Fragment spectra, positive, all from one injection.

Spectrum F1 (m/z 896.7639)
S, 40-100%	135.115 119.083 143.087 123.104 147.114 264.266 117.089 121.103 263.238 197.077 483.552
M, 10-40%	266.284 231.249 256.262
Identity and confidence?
The ion is C57H102NO6+. A better scan would help confirm this. It comes off at 1.0 min. CE 69.

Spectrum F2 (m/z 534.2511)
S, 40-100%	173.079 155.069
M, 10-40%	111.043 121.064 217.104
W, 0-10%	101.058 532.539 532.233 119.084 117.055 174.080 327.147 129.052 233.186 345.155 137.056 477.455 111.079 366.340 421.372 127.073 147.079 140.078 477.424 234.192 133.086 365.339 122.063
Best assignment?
By mass alone: 173.079 C8H13O4+, 155.069 C8H11O3+, 121.064 C8H9O+, 119.084 C9H11+, 111.043 C6H7O2+. Formula: undetermined. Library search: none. It comes off at 1.0 min. CE 40.

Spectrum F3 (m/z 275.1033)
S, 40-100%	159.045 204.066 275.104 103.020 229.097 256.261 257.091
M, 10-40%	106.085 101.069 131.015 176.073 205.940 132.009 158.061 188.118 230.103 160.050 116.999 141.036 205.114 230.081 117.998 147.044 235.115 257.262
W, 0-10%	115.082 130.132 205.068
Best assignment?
Precursor loses CH3NO to 230.081, CH2O2 to 229.097. Formula: undetermined. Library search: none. It comes off at 0.9 min. CE 20.

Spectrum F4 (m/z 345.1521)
S, 40-100%	155.068 [C8H11O3+] 173.079 [C8H13O4+] 111.043 [C6H7O2+]
M, 10-40%	101.058 [C5H9O2+] 217.103 328.176 127.074 [C7H11O2+]
W, 0-10%	329.185 345.152 [precursor] 113.058 237.136 156.071 174.081 109.023 197.112 300.161 225.135 111.082 330.184 243.096 129.054 199.094 153.052 238.136 109.098 208.096 272.145 237.099
Which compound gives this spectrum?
Tentative composition C16H25O8+. It comes off at 1.0 min. CE 25.

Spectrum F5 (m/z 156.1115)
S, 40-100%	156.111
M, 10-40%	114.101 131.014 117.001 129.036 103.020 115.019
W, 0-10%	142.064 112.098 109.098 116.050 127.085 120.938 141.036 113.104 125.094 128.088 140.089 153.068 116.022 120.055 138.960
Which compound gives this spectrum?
Precursor loses C2H2O to 114.101. Formula: undetermined. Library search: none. It comes off at 0.8 min. CE 10.

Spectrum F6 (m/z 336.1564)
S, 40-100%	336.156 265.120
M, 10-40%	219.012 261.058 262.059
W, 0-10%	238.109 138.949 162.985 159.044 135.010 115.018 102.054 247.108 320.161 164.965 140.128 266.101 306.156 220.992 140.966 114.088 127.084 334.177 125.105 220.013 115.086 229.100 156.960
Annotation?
By mass alone: 115.086 C5H11N2O+, 102.054 C4H8NO2+. Formula: undetermined. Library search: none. It comes off at 0.3 min. CE 24.

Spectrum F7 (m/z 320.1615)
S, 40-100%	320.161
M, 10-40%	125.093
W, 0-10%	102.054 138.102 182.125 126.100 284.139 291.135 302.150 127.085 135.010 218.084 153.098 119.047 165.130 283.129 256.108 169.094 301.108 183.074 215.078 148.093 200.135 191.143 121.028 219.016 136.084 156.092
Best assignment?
Precursor loses H2O to 302.150, 2 H2O to 284.139. By mass alone: 102.054 C4H8NO2+. Formula: undetermined. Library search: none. It comes off at 0.6 min. CE 23.

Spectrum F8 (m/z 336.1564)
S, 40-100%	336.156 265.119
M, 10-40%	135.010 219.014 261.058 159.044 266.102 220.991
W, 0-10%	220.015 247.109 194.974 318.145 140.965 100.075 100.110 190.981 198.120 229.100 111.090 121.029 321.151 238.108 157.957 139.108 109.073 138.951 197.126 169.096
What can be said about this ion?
Ranked ion formulas (unconfirmed): C13H26N3O5S+, score 0.63; C21H22NO3+, score 0.19. If right, neutral C13H25N3O5S, [M+H]+. Assuming C13H26N3O5S+: fragment formulas: 318.145 C13H24N3O4S+, 265.119 C10H21N2O4S+, 247.109 C10H19N2O3S+, 197.126 C10H17N2O2+, 169.096 C8H13N2O2+, 135.010 C4H7O3S+, 111.090 C6H11N2+, 100.075 C5H10NO+. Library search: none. It comes off at 0.8 min. CE 24.

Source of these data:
Organism or sample type: Homo sapiens
MS platform: Agilent 6550 QTOF
Material: follicular fluid
Method: HILIC positive mode
Run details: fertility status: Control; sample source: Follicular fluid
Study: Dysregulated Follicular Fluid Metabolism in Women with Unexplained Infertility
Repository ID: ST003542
